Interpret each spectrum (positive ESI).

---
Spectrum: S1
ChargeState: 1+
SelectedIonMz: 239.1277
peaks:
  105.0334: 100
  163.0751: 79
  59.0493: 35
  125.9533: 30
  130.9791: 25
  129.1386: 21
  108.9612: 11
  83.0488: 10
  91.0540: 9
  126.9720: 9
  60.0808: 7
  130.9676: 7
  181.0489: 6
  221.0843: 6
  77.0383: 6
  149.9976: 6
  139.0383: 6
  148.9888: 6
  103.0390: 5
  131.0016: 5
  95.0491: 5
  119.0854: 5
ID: Likely formula C13H18O4 ([M+H]+, ion C13H19O4+). Class: Benzene and substituted derivatives. (p = 0.81). Retention time: 147 s.

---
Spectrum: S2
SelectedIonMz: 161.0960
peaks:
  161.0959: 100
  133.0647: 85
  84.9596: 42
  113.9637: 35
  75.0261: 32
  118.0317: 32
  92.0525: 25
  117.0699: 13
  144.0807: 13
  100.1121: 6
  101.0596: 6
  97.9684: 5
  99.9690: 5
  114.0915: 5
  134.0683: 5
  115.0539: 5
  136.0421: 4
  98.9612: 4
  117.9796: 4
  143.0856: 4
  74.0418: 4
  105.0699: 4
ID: Ion formula probably C11H13O+. May be an in-source fragment. Retention time: 145 s.

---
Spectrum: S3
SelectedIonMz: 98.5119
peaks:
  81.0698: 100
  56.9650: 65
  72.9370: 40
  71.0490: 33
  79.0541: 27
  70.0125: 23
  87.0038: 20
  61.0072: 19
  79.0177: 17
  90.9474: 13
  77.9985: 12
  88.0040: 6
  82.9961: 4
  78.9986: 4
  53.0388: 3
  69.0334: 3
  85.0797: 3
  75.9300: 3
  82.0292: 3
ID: No confident match or formula. Retention time: 145 s.

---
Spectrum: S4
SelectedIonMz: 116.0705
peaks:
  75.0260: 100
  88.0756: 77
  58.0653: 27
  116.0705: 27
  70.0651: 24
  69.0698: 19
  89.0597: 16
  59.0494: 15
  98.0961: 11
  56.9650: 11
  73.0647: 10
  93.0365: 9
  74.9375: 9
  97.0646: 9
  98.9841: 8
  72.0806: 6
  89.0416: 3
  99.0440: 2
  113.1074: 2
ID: Likely formula C5H9NO2 ([M+H]+, ion C5H10NO2+). (p = 0.92). Retention time: 149 s.

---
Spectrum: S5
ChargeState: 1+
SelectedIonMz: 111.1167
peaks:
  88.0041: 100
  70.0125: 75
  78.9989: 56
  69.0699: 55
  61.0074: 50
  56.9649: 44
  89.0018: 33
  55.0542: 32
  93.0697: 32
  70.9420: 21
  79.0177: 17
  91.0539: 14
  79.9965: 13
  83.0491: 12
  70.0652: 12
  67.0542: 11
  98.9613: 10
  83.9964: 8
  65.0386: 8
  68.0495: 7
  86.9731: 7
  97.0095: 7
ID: Neutral losses: C3H6 to 69.0699, C4H8 to 55.0542. Fragments with one fitting formula: 69.0699 C5H9+, 67.0542 C5H7+, 55.0542 C4H7+. Retention time: 147 s.

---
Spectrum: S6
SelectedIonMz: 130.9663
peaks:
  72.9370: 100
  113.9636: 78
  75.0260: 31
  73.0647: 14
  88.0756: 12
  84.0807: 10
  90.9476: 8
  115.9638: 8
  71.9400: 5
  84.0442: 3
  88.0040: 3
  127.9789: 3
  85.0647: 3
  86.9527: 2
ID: Reads as iron adduct ion (FeC2H5NO2+). (p = 0.97). Retention time: 142 s.

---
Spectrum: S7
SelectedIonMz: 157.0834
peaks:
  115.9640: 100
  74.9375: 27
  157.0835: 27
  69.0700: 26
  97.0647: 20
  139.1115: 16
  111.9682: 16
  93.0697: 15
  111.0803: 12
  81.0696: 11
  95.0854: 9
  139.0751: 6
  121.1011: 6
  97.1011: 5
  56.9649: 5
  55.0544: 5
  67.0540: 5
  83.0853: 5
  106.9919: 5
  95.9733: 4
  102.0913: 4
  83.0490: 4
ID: Ion formula probably C6H14NaO3+. This scan alone may not settle the call. Some main peaks are unassigned, so the spectrum may be mixed. Retention time: 149 s.

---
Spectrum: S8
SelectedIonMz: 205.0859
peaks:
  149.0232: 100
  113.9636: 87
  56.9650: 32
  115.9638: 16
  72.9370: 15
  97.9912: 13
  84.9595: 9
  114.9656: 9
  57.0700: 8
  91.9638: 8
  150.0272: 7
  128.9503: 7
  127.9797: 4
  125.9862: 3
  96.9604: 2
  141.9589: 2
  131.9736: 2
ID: Ion formula probably C12H13O3+. Some main peaks are unassigned, so the spectrum may be mixed. Retention time: 151 s.

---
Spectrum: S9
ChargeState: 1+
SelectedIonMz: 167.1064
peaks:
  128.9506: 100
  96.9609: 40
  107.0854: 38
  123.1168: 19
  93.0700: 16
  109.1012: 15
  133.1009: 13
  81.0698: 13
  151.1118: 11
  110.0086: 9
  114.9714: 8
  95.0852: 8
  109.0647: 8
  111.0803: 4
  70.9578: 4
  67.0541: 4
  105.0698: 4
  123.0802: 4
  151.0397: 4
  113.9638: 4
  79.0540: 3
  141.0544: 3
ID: Likely formula C10H14O2 ([M+H]+, ion C10H15O2+). Some main peaks are unassigned, so the spectrum may be mixed. Retention time: 145 s.

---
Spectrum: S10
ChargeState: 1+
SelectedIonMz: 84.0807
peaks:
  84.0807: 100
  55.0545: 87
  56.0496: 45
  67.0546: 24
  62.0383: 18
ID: Likely formula C5H9N ([M+H]+, ion C5H10N+). (p = 0.83). Retention time: 143 s.
Chance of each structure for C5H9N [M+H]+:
  22% 1,2,3,6-Tetrahydropyridine, C1=CCNCC1
  15% 1-Piperideine, C1=NCCCC1
  6% 2-propylideneaziridine, CCC=C1CN1
  57% none of these

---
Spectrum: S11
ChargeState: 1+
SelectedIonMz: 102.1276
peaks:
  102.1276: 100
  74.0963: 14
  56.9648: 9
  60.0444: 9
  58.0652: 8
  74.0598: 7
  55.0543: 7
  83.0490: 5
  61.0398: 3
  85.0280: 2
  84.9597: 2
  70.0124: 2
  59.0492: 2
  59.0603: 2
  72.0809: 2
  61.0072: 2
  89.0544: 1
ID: Tentatively Triethylamine, CCN(CC)CC (C6H15N, [M+H]+). Retention time: 141 s.

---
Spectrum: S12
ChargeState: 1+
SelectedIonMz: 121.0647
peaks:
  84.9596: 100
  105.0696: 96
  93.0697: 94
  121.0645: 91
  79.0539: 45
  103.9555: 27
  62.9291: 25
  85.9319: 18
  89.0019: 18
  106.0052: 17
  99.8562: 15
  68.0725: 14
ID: Composition C8H9O+; not identified further. Retention time: 148 s.

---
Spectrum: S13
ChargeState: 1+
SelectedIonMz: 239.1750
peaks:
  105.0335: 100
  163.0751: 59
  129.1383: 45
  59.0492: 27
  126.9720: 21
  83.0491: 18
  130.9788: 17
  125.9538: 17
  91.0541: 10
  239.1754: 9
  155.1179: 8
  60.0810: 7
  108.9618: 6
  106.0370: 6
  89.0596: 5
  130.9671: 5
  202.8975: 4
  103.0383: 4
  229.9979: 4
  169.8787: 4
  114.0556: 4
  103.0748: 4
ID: Ion formula probably C13H23N2O2+. (p = 0.51). Retention time: 146 s.

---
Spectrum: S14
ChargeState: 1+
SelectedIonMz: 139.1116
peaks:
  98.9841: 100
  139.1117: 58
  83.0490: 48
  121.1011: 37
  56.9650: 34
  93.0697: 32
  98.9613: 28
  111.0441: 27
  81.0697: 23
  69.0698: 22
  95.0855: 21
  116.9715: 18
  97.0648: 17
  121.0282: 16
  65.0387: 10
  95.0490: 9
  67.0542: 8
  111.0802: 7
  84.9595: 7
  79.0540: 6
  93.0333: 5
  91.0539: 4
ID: Likely formula C9H14O ([M+H]+, ion C9H15O+). Retention time: 140 s.

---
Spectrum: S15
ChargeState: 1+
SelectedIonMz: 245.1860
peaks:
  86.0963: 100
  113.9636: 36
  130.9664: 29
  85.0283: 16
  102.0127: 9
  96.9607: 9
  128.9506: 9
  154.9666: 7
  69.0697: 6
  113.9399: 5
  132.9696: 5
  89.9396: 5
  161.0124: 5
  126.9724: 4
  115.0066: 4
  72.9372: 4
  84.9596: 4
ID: Likely formula C12H24N2O3 ([M+H]+, ion C12H25N2O3+). Class: Carboxylic acids and derivatives. (p = 0.74). Retention time: 147 s.
Chance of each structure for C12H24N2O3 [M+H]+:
  18% H-Leu-Ile-OH, CCC(C)C(NC(=O)C(N)CC(C)C)C(=O)O
  5% Leucylleucine, CC(C)CC(N)C(=O)NC(CC(C)C)C(=O)O
  5% H-Ile-Leu-OH, CCC(C)C(N)C(=O)NC(CC(C)C)C(=O)O
  72% none of these

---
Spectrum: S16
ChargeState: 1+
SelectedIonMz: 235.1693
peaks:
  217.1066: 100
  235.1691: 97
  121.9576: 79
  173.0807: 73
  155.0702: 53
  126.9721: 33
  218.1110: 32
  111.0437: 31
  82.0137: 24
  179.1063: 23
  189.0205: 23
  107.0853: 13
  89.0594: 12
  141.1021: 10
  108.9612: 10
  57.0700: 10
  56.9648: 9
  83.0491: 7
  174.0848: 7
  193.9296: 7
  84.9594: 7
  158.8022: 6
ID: Ion formula probably C15H23O2+. The call may need more than this one scan. Some main peaks are unassigned, so the spectrum may be mixed. Retention time: 150 s.

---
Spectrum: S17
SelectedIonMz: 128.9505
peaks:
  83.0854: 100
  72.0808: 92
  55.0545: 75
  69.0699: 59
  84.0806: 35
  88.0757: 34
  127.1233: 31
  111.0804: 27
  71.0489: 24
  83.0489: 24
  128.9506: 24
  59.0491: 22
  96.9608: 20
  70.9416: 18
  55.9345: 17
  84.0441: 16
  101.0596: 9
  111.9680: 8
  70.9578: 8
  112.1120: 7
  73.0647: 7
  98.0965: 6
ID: No annotation. Retention time: 142 s.

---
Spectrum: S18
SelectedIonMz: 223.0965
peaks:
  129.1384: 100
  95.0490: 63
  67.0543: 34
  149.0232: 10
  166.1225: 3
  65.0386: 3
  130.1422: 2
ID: Ion formula probably C12H15O4+. Retention time: 145 s.

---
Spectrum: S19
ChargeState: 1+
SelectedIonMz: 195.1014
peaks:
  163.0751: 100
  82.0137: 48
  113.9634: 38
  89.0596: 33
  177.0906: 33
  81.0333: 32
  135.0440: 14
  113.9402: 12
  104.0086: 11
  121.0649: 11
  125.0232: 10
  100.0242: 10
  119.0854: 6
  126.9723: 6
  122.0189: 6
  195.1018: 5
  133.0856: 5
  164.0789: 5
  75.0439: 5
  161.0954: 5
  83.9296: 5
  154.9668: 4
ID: Likely formula C11H14O3 ([M+H]+, ion C11H15O3+). (p = 0.85). Retention time: 147 s.

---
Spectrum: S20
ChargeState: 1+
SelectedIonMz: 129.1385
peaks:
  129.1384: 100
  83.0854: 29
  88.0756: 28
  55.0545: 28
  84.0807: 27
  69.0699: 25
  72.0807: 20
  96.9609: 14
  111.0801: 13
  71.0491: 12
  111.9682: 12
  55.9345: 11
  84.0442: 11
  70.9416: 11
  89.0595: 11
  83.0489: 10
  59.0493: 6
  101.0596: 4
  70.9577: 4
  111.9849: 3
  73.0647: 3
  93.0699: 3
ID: Likely formula C7H16N2 ([M+H]+, ion C7H17N2+). Retention time: 147 s.

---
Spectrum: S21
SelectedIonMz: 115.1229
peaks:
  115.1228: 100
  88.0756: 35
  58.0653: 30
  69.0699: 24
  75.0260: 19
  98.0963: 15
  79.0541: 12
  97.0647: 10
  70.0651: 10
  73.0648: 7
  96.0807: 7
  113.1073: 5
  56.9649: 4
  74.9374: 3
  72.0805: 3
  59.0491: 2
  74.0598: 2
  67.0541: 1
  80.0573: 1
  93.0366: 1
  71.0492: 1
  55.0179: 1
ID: Composition C6H15N2+; not identified further. Retention time: 144 s.

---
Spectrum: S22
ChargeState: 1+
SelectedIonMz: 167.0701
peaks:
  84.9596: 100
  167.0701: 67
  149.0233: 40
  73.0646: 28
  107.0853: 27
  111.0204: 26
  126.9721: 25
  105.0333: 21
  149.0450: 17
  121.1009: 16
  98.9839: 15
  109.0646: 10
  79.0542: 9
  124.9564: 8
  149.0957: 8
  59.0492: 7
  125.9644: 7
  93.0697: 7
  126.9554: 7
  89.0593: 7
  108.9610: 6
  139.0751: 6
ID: Likely formula C9H10O3 ([M+H]+, ion C9H11O3+). Some main peaks are unassigned, so the spectrum may be mixed. Retention time: 140 s.

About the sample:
The study covers: Aspergillaceae sp., Meruliaceae sp.
Mass spectrometer: Q Exactive Plus
Extract: ethanol swab extract
Method: reverse phase LC-MS/MS, Q Exactive Plus
Material: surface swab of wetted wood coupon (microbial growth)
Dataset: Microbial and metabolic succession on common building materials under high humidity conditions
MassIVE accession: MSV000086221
